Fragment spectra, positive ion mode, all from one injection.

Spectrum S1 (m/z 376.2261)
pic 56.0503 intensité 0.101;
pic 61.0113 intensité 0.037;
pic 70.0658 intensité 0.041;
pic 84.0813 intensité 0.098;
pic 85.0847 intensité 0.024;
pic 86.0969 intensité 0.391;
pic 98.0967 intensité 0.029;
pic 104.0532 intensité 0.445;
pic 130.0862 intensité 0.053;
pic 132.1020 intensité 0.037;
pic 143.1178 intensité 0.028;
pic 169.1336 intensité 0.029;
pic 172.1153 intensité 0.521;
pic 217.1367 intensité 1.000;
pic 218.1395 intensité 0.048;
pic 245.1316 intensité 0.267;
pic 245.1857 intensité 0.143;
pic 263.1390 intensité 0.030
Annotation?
Ion C17H34N3O4S+, likely [M+H]+ of C17H33N3O4S; structure open. Likely class: Carboxylic acids and derivatives. A better scan would help confirm this. RT = 188 s.
Peak formulas, by exact mass: 56.0503 C3H6N+; 70.0658 C4H8N+; 84.0813 C5H10N+; 86.0969 C5H12N+; 104.0532 C4H10NS+; 130.0862 C6H12NO2+; 172.1153 C9H18NS+; 217.1367 C10H21N2OS+; 245.1316 C11H21N2O2S+; 245.1857 C12H25N2O3+

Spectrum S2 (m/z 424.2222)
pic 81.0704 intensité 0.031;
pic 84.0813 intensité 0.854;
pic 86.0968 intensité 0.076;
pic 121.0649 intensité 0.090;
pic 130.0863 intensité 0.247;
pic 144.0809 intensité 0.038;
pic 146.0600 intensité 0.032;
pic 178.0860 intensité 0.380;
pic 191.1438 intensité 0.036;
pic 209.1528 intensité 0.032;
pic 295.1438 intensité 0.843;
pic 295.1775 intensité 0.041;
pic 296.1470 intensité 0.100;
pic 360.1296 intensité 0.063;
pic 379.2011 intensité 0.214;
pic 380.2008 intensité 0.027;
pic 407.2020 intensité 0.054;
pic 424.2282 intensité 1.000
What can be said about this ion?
Ranked ion formulas (unconfirmed): C24H30N3O4+ (80% of fragment height). Neutral losses: CH3NO to 379.2011. Fragments with one fitting formula: 130.0863 C6H12NO2+, 121.0649 C8H9O+, 86.0968 C5H12N+, 84.0813 C5H10N+. Possible markers: 84.0813 (lysine or pipecolate immonium). RT = 188 s

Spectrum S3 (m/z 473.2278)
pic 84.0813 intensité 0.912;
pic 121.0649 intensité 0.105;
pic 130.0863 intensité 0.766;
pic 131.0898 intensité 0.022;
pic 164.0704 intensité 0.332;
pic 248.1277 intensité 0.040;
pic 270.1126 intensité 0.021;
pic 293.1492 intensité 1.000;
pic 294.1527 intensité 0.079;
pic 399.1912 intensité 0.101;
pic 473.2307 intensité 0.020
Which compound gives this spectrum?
Ranked ion formulas (unconfirmed): C25H33N2O7+ (86% of fragment height). Under C25H33N2O7+: fragment formulas: 399.1912 C22H27N2O5+, 293.1492 C15H21N2O4+, 248.1277 C14H18NO3+, 164.0704 C9H10NO2+, 130.0863 C6H12NO2+, 121.0649 C8H9O+, 84.0813 C5H10N+. RT = 189 s

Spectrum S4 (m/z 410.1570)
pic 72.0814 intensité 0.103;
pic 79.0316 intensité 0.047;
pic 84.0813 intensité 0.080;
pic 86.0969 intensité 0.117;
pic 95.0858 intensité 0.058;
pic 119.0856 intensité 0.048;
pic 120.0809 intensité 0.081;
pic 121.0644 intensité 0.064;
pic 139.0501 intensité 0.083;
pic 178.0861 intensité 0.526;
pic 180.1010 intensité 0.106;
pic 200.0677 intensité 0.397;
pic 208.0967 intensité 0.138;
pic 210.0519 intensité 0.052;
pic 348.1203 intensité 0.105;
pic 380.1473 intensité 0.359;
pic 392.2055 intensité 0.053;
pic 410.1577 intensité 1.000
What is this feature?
Tentative composition C21H25NNaO6+. This ion alone may not settle the call. RT = 189 s.
Peak formulas, by exact mass: 72.0814 C4H10N+; 84.0813 C5H10N+; 86.0969 C5H12N+; 95.0858 C7H11+; 119.0856 C9H11+; 120.0809 C8H10N+; 121.0644 C8H9O+; 178.0861 C10H12NO2+; 200.0677 C10H11NNaO2+; 208.0967 C11H14NO3+; 210.0519 C11H9NNaO2+; 348.1203 C19H19NNaO4+ loss of C2H6O2; 380.1473 C20H23NNaO5+ loss of CH2O; 410.1577 precursor

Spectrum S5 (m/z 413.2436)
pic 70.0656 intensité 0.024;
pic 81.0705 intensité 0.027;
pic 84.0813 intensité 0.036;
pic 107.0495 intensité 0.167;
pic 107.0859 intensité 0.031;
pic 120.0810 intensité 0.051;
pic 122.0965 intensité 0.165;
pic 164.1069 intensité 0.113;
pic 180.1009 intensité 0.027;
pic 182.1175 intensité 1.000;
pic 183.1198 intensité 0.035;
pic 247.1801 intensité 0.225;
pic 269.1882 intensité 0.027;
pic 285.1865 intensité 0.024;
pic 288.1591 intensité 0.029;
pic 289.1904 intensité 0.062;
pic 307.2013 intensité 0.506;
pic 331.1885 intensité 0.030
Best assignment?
Tentative composition C24H33N2O4+. RT = 189 s.
Peak formulas, by exact mass: 107.0495 C7H7O+; 120.0810 C8H10N+; 122.0965 C8H12N+; 164.1069 C10H14NO+; 182.1175 C10H16NO2+; 247.1801 C15H23N2O+; 289.1904 C17H25N2O2+; 307.2013 C17H27N2O3+

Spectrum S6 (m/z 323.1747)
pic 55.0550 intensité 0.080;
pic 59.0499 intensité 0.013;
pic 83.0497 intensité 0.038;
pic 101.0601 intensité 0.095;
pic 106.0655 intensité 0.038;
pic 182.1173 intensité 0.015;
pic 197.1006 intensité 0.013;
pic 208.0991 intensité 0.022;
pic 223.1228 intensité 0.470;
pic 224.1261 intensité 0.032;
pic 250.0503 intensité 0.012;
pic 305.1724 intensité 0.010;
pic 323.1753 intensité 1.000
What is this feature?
Tentative composition C20H23N2O2+. RT = 190 s.
Peak formulas, by exact mass: 55.0550 C4H7+; 83.0497 C5H7O+; 101.0601 C5H9O2+; 106.0655 C7H8N+; 223.1228 C15H15N2+; 323.1753 precursor

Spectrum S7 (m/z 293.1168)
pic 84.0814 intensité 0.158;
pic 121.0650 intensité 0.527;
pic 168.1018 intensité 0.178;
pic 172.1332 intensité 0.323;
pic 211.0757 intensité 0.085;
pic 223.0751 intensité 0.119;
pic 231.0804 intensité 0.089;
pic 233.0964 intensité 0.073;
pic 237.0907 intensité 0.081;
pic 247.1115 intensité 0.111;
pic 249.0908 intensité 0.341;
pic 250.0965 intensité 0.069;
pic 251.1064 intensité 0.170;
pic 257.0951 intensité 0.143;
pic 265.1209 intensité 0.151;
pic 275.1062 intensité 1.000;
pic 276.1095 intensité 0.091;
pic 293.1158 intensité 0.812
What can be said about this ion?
Ranked ion formulas (unconfirmed): C11H21N2O5S+ (88% of fragment height). Neutral losses: H2O to 275.1062, 2 H2O to 257.0951, C2H2O to 251.1064, CH2O2 to 247.1115. Fragments with one fitting formula: 172.1332 C9H18NO2+, 121.0650 C8H9O+, 84.0814 C5H10N+. Possible markers: 84.0814 (lysine or pipecolate immonium). RT = 191 s

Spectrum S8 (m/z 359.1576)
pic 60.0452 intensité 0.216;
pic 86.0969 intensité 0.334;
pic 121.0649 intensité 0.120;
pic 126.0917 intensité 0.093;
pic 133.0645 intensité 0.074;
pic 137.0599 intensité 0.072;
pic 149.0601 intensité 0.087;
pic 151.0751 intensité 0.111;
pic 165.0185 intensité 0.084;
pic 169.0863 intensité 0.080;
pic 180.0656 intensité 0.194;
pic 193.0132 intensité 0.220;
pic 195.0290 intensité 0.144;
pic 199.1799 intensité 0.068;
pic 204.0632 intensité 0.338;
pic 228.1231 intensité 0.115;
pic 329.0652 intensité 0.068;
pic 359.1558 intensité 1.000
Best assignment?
Ranked ion formulas (unconfirmed): C12H28N2O8P+ (86% of fragment height); C17H24N2NaO5+ (86% of fragment height). Fragments with one fitting formula: 169.0863 C9H13O3+, 126.0917 C7H12NO+, 121.0649 C8H9O+, 86.0969 C5H12N+. Possible markers: 86.0969 (leucine or isoleucine immonium). RT = 191 s

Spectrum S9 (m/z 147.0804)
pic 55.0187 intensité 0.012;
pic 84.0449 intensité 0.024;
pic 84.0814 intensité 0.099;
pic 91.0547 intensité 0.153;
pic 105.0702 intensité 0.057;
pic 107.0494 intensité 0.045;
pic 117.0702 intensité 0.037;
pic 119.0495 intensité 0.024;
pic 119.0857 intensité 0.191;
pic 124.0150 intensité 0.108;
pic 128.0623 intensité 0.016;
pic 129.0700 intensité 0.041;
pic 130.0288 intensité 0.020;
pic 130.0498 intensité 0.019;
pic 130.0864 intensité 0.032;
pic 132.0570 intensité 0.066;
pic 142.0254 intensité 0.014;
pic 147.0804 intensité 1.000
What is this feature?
Neutral losses: H2O to 129.0700, CO to 119.0857, CH2O to 117.0702, C2H2O to 105.0702. Fragments with one fitting formula: 129.0700 C10H9+, 119.0857 C9H11+, 117.0702 C9H9+, 107.0494 C7H7O+, 105.0702 C8H9+, 91.0547 C7H7+, 84.0814 C5H10N+. Possible markers: 91.0547 (benzyl or tropylium), 84.0814 (lysine or pipecolate immonium). RT = 192 s

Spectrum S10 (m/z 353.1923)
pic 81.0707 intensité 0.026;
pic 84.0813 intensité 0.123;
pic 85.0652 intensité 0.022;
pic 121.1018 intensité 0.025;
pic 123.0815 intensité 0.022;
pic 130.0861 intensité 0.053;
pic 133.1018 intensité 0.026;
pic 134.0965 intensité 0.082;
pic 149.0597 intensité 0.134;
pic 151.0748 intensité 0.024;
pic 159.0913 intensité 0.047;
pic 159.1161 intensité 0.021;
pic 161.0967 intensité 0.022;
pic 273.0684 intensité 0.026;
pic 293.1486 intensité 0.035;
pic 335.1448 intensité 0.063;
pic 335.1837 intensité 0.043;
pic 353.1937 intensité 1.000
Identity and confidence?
Ranked ion formulas (unconfirmed): C15H33N2O3S2+ (68% of fragment height). Fragments with one fitting formula: 134.0965 C9H12N+, 133.1018 C10H13+, 130.0861 C6H12NO2+, 121.1018 C9H13+, 85.0652 C5H9O+, 84.0813 C5H10N+. Possible markers: 84.0813 (lysine or pipecolate immonium). RT = 192 s

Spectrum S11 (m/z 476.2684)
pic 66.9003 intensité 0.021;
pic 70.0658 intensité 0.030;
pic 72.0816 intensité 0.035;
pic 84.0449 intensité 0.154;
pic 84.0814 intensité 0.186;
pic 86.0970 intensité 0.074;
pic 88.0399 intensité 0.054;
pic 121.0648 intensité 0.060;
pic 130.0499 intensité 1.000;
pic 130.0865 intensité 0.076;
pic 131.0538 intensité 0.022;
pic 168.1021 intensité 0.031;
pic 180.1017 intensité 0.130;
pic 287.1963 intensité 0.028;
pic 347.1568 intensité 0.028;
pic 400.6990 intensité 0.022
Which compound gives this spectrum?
Fragments with one fitting formula: 130.0865 C6H12NO2+, 130.0499 C5H8NO3+, 121.0648 C8H9O+, 88.0399 C3H6NO2+, 86.0970 C5H12N+, 84.0814 C5H10N+, 84.0449 C4H6NO+. Possible markers: 84.0814 (lysine or pipecolate immonium), 84.0449 (glutamate or glutamine fragment). RT = 192 s

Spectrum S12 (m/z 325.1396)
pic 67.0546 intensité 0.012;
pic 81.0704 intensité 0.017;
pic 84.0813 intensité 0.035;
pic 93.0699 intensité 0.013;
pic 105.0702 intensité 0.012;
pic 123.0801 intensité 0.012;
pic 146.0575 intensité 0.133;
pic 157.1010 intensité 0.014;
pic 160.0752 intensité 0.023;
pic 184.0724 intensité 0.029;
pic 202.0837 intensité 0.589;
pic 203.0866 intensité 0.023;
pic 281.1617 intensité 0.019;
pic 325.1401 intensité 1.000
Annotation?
Ranked ion formulas (unconfirmed): C15H21N2O6+ (72% of fragment height). Fragments with one fitting formula: 84.0813 C5H10N+. RT = 192 s

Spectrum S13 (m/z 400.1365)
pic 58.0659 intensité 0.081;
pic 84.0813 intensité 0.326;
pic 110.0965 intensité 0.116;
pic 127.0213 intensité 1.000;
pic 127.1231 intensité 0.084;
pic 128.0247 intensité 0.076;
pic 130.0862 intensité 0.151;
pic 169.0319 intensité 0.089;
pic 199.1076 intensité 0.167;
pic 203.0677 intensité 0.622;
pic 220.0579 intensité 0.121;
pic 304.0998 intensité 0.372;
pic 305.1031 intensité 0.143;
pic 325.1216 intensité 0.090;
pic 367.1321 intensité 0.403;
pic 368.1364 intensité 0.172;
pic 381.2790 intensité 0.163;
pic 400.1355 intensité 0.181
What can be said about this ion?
Fragments with one fitting formula: 130.0862 C6H12NO2+, 127.1231 C7H15N2+, 110.0965 C7H12N+, 84.0813 C5H10N+. Possible markers: 84.0813 (lysine or pipecolate immonium). RT = 193 s

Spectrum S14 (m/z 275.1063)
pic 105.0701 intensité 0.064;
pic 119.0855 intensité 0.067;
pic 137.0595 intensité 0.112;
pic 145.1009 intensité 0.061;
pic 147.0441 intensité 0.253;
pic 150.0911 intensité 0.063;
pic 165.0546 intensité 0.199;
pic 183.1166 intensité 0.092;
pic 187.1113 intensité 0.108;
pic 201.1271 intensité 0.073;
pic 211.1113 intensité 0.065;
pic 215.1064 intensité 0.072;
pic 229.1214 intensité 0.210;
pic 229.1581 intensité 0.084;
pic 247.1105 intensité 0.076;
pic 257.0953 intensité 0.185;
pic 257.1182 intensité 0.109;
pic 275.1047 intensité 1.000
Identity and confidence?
Likely calcium adduct ion: CaC10H22N3OCl+. RT = 193 s

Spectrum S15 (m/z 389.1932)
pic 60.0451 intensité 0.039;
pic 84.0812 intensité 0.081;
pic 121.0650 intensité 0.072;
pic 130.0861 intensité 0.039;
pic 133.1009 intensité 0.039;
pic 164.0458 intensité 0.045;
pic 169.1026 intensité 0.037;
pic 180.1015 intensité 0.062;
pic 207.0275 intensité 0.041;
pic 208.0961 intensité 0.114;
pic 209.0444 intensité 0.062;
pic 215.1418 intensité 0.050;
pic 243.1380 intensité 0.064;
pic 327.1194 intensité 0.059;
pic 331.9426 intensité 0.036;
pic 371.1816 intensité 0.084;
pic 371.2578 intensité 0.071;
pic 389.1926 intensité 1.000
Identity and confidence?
Fragments with one fitting formula: 133.1009 C10H13+, 130.0861 C6H12NO2+, 121.0650 C8H9O+, 84.0812 C5H10N+. Possible markers: 84.0812 (lysine or pipecolate immonium). RT = 194 s

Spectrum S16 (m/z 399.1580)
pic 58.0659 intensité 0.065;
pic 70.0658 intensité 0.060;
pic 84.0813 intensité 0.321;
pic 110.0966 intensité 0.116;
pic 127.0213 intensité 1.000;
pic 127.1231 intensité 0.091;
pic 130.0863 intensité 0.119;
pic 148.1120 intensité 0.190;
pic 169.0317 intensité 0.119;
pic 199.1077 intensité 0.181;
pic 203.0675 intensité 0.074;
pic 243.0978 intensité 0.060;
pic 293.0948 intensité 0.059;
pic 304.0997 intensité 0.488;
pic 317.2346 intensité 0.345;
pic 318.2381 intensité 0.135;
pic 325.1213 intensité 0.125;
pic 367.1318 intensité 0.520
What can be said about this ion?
Ranked ion formulas (unconfirmed): C18H27N2O6S+ (77% of fragment height). Neutral losses: CH4O to 367.1318. Fragments with one fitting formula: 148.1120 C10H14N+, 130.0863 C6H12NO2+, 127.1231 C7H15N2+, 110.0966 C7H12N+, 84.0813 C5H10N+, 70.0658 C4H8N+. Possible markers: 84.0813 (lysine or pipecolate immonium). RT = 194 s

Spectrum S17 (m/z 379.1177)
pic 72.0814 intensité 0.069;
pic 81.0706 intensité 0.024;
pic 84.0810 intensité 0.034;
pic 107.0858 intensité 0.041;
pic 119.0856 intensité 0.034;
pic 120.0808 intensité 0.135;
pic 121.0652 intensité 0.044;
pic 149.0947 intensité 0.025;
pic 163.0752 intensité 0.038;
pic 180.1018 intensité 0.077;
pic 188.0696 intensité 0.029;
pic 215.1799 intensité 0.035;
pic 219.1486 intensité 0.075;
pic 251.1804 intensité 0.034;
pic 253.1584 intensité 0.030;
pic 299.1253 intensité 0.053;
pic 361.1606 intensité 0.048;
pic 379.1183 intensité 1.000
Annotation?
Fragments with one fitting formula: 121.0652 C8H9O+, 120.0808 C8H10N+, 119.0856 C9H11+, 107.0858 C8H11+, 84.0810 C5H10N+, 72.0814 C4H10N+. Possible markers: 120.0808 (phenylalanine immonium), 84.0810 (lysine or pipecolate immonium). RT = 195 s

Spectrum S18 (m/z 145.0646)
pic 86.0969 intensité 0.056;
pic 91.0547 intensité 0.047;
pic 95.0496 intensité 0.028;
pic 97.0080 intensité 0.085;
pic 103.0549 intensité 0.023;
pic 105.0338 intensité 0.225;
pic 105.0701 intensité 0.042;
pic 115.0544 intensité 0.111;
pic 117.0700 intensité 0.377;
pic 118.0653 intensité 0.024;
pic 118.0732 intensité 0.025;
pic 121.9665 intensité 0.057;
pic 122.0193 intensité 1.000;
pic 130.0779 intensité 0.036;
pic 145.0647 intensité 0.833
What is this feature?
Ion formula C10H9O+; adduct and structure open. RT = 195 s

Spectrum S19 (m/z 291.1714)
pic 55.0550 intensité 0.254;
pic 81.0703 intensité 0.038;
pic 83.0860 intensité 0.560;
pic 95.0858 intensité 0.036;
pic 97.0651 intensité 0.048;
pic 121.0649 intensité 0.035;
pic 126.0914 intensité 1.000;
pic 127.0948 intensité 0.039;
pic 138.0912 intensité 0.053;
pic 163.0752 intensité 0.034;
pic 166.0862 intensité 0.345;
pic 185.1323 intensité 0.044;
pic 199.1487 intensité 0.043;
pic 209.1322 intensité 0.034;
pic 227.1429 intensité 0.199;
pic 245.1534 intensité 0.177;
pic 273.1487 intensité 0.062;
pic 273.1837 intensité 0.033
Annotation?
Tentative composition C19H24NaO+. This ion alone may not settle the call. Much of the strong signal is not assigned to this ion. RT = 196 s

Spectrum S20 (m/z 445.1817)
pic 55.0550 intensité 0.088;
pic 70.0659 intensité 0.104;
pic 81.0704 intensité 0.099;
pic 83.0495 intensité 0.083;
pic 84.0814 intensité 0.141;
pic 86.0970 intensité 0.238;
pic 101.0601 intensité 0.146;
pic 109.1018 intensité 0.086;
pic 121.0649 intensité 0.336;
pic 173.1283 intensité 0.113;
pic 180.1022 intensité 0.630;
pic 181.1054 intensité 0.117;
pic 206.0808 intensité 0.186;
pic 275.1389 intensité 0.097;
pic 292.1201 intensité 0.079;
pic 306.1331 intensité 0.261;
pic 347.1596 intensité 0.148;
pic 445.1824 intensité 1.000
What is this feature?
Ranked ion formulas (unconfirmed): C19H29N2O10+ (80% of fragment height). Fragments with one fitting formula: 121.0649 C8H9O+, 109.1018 C8H13+, 101.0601 C5H9O2+, 86.0970 C5H12N+, 84.0814 C5H10N+, 83.0495 C5H7O+, 81.0704 C6H9+. Possible markers: 86.0970 (leucine or isoleucine immonium), 84.0814 (lysine or pipecolate immonium). RT = 196 s

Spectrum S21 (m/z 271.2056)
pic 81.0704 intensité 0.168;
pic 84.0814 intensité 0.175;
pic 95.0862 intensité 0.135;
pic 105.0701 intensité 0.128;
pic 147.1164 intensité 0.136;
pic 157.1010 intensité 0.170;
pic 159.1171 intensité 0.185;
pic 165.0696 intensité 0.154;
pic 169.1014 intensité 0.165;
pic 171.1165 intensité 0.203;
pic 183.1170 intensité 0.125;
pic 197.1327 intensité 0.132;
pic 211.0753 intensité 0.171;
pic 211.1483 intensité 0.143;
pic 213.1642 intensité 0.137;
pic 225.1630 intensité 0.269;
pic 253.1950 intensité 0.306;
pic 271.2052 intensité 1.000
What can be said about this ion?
Neutral losses: H2O to 253.1950, C2H6O to 225.1630. Fragments with one fitting formula: 171.1165 C13H15+, 169.1014 C13H13+, 159.1171 C12H15+, 157.1010 C12H13+, 105.0701 C8H9+, 95.0862 C7H11+, 81.0704 C6H9+. RT = 197 s

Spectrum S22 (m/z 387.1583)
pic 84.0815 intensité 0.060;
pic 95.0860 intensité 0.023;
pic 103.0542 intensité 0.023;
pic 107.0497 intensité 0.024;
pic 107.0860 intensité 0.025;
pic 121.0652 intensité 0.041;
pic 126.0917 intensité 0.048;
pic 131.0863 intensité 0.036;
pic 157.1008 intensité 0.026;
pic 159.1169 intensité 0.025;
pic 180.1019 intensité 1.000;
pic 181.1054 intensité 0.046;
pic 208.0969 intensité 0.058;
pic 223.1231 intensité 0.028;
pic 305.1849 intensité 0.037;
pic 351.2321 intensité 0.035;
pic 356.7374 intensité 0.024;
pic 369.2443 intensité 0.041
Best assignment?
Tentative composition C17H27N2O6S+. A better scan would help confirm this. RT = 197 s.
Peak formulas, by exact mass: 84.0815 C5H10N+; 121.0652 C8H9O+; 126.0917 C7H12NO+; 180.1019 C10H14NO2+; 208.0969 C11H14NO3+

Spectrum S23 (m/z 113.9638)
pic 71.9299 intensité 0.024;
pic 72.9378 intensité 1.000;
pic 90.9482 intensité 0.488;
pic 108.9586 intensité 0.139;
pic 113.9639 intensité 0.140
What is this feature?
Likely iron adduct ion: FeC2H4NO+. RT = 197 s

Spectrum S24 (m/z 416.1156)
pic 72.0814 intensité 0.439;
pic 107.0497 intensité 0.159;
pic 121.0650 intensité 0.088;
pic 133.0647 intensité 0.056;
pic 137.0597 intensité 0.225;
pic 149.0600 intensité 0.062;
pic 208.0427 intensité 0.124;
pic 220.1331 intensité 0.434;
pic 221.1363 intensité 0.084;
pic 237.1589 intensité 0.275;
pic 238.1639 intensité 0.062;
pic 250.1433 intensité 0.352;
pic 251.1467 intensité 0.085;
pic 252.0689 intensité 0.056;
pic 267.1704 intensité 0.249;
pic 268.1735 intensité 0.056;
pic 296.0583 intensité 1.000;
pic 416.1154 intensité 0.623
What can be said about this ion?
Ranked ion formulas (unconfirmed): C21H22NO6S+ (77% of fragment height). Fragments with one fitting formula: 121.0650 C8H9O+, 107.0497 C7H7O+, 72.0814 C4H10N+. RT = 198 s

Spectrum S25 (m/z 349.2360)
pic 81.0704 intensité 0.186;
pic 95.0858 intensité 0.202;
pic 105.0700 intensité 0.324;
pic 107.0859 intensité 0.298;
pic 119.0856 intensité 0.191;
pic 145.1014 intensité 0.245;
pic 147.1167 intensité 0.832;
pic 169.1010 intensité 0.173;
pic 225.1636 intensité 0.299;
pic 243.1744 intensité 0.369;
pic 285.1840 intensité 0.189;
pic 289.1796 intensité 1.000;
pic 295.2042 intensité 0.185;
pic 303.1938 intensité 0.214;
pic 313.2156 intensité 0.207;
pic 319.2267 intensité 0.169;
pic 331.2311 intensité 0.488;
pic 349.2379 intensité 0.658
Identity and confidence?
[M+H]+ of C21H32O4; best candidate, uncertain: Alfadolone, CC12CC(=O)C3C(CCC4CC(O)CCC43C)C1CCC2C(=O)CO. RT = 198 s.
Possible structures for C21H32O4 [M+H]+ (probability): 51% Alfadolone, CC12CC(=O)C3C(CCC4CC(O)CCC43C)C1CCC2C(=O)CO; 10% CC(=O)C1(O)CCC2C3CCC4CC(O)CCC4(C)C3C(=O)CC21C; 8% CC(=O)C1CCC2C3CCC4CC(O)C(O)CC4(C)C3C(=O)CC12C; 5% CC(=O)C1(O)CCC2C3CC(=O)C4CC(O)CCC4(C)C3CCC21C; 4% CC1(O)OC2OC3CC24C(CCC14)C1CCC2CC(O)CCC2(C)C31; 22% something else
Peak formulas, by exact mass: 81.0704 C6H9+; 95.0858 C7H11+; 105.0700 C8H9+; 107.0859 C8H11+; 119.0856 C9H11+; 145.1014 C11H13+; 147.1167 C11H15+; 169.1010 C13H13+; 243.1744 C17H23O+; 289.1796 C18H25O3+ loss of C3H8O; 313.2156 C21H29O2+ loss of 2 H2O; 319.2267 C20H31O3+ loss of CH2O; 349.2379 precursor

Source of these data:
Sample origin: Rattus norvegicus
MS platform: Q Exactive
Material: feces
Latitude and longitude as deposited: 42.06 N, 87.67 W
Extract: methanol-water methanol-water (1:1)
Strain: Sprague Dawley
Treatment: prebiotic diet (GOS and polydextrose)
Time: time point 2
Method: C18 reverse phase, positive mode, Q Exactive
Project: ONR Primary - Stool and Plasma
Accession: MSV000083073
